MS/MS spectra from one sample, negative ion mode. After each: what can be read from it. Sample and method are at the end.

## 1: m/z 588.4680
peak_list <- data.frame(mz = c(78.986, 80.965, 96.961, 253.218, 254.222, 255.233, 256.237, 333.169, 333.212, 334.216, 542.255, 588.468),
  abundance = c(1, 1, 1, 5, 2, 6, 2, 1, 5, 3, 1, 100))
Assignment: Tentative formulas, best first: C33H66NO5S- 0.10. Eluted at 7.3 min. CE 30.

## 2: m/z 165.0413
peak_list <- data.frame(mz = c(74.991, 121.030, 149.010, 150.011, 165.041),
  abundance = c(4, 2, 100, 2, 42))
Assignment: Tentative formulas, best first: C6H13OS2- 0.47. Eluted at 7.3 min. CE 30.

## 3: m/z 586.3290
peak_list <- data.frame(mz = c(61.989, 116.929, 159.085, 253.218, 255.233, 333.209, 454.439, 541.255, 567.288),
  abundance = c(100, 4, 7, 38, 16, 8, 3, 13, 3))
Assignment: Unassigned. Eluted at 7.4 min. CE 30.

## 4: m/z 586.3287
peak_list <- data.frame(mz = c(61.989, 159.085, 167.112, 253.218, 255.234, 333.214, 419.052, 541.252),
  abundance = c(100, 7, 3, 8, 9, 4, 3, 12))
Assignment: No confident match or formula. Eluted at 7.3 min. CE 30.

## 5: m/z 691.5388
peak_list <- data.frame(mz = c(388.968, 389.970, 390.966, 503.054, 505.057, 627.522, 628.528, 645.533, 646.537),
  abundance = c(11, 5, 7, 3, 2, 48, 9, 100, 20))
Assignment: Likely inorganic or metal-containing ion. Estimated probability 0.80. Eluted at 7.3 min. CE 30.

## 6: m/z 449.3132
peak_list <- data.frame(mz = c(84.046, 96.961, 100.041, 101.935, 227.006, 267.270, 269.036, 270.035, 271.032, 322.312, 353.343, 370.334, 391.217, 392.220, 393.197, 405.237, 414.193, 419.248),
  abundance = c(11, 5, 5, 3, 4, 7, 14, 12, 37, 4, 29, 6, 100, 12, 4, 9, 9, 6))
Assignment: Unknown. Eluted at 7.3 min. CE 30.

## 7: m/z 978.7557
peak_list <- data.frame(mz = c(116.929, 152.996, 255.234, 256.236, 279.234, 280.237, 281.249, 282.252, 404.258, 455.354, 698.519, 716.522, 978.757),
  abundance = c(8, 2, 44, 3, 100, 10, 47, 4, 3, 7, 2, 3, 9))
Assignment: Assigned ions: 281.249 C18H33O2-, 279.234 C18H31O2-, 255.234 C16H31O2-. Ion C57H105NO9P-, likely [M-H]- of C57H106NO9P; structure open. Estimated probability 0.99. Eluted at 7.4 min. CE 30.
Candidates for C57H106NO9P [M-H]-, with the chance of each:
  CCCCCC=CCC=CCCCCCCCC(=O)OC(COC(=O)CCCCCCCCCCCCCCC)COP(=O)(O)OCCNC(=O)CCCCCCCCCC=CCCCCCC: 0.19
  not listed: 0.81

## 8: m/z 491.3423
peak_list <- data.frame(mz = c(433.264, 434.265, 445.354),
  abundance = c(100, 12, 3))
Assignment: Tentative formulas, best first: C26H51O6S- 0.24. The spectrum may be mixed. Eluted at 7.3 min. CE 30.

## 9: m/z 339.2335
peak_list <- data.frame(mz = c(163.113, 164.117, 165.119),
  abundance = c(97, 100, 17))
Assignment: Likely 2,2`-Methylenebis(6-tert-butyl-p-cresol), Cc1cc(Cc2cc(C)cc(C(C)(C)C)c2O)c(O)c(C(C)(C)C)c1 (C23H32O2, [M-H]-). Some main peaks are unassigned, so the spectrum may be mixed. Eluted at 7.4 min. CE 30.

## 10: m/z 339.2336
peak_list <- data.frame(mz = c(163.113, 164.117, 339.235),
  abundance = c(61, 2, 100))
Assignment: Likely 2,2`-Methylenebis(6-tert-butyl-p-cresol), Cc1cc(Cc2cc(C)cc(C(C)(C)C)c2O)c(O)c(C(C)(C)C)c1 (C23H32O2, [M-H]-). Class: Benzene and substituted derivatives. Estimated probability 0.88. Eluted at 7.4 min. CE 30.
Candidates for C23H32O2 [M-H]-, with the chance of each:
  2,2`-Methylenebis(6-tert-butyl-p-cresol), Cc1cc(Cc2cc(C)cc(C(C)(C)C)c2O)c(O)c(C(C)(C)C)c1: 0.88
  not listed: 0.12

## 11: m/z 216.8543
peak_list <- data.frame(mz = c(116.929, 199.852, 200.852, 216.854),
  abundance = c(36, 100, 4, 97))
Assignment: Likely inorganic or metal-containing ion. Estimated probability 0.80. Eluted at 7.3 min. CE 30.

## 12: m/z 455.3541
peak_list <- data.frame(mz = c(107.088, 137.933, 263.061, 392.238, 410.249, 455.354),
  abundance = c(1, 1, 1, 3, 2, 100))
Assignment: Best ion formula, uncertain: C30H47O3-. Eluted at 7.4 min. CE 30.

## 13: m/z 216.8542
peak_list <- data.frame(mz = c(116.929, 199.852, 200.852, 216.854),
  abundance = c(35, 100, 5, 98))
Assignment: Likely inorganic or metal-containing ion. Estimated probability 0.80. Eluted at 7.4 min. CE 30.

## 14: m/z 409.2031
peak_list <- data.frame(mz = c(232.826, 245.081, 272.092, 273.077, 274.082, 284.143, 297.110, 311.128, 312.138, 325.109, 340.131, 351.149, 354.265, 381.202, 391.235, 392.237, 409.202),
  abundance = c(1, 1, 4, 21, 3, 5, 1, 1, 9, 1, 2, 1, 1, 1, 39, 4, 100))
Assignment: Best ion formula, uncertain: C25H29O5-. Eluted at 7.3 min. CE 30.

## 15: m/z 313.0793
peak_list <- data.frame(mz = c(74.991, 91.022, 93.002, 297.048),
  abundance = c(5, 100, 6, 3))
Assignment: Tentative formulas, best first: C11H21O6S2- 0.80. The first would be C11H22O6S2 as [M-H]-. Under C11H21O6S2-: assigned ions: 93.002 C2H5O2S-, 91.022 C3H7OS-, 74.991 C2H3OS-. Eluted at 7.3 min. CE 30.

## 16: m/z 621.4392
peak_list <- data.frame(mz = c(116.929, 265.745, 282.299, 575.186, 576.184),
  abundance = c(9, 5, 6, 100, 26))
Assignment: Best ion formula, uncertain: C36H61O8-. Some main peaks are unassigned, so the spectrum may be mixed. Eluted at 7.5 min. CE 30.

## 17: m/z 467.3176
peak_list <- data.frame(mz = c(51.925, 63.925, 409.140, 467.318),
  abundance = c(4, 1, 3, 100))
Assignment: Best ion formula, uncertain: C30H43O4-. Eluted at 7.4 min. CE 30.

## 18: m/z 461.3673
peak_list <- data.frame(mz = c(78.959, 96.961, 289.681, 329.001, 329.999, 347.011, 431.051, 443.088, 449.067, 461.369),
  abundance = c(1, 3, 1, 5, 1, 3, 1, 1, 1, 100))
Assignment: Best ion formula, uncertain: C26H53O4S-. Eluted at 7.4 min. CE 30.

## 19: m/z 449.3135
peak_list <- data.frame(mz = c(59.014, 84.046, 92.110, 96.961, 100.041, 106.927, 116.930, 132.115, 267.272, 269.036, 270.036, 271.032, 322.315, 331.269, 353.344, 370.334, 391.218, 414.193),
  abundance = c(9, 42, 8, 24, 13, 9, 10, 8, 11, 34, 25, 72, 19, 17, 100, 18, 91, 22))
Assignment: No annotation. Eluted at 7.4 min. CE 30.

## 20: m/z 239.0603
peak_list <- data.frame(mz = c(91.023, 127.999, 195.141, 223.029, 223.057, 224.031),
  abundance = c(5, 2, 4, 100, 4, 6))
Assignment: Tentative formulas, best first: C8H15O6S- 0.54. The first would be C8H16O6S as [M-H]-. Under C8H15O6S-: assigned ions: 223.029 C7H11O6S-, 91.023 C3H7OS-. Eluted at 7.4 min. CE 30.

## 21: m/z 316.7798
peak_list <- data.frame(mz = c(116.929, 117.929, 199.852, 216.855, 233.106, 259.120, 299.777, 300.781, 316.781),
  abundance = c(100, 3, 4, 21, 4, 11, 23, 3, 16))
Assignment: Likely inorganic or metal-containing ion. Estimated probability 0.80. Eluted at 7.3 min. CE 30.

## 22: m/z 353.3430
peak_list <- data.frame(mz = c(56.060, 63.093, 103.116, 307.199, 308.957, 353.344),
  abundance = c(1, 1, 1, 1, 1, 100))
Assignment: Best ion formula, uncertain: C23H45O2-. The spectrum may be mixed. Eluted at 7.3 min. CE 30.

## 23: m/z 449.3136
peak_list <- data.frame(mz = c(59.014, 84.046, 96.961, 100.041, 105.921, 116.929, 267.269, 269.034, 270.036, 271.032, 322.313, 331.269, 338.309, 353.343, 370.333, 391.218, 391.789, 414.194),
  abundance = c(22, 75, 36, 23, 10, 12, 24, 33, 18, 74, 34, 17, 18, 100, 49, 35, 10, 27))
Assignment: No annotation. Eluted at 7.4 min. CE 30.

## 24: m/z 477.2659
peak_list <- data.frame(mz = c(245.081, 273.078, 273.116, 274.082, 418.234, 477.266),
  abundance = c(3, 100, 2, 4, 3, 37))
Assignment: Unknown. Eluted at 7.4 min. CE 30.

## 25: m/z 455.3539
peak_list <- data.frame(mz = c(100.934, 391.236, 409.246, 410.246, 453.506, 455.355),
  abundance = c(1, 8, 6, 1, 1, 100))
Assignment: Ion C30H47O3-, likely [M-H]- of C30H48O3; structure open. Eluted at 7.4 min. CE 30.

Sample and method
Mass spectrometer: Thermo Orbitrap Exploris 120
Preparation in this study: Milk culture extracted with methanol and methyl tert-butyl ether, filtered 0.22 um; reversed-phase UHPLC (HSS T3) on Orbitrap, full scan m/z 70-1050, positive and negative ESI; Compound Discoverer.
Sample metadata: method: negative ion mode; material: sterilized milk culture; group: thermophile; strain: isolate GR1; treatment: thermophilic isolate inoculated, 55 C for 48 hours
Dataset: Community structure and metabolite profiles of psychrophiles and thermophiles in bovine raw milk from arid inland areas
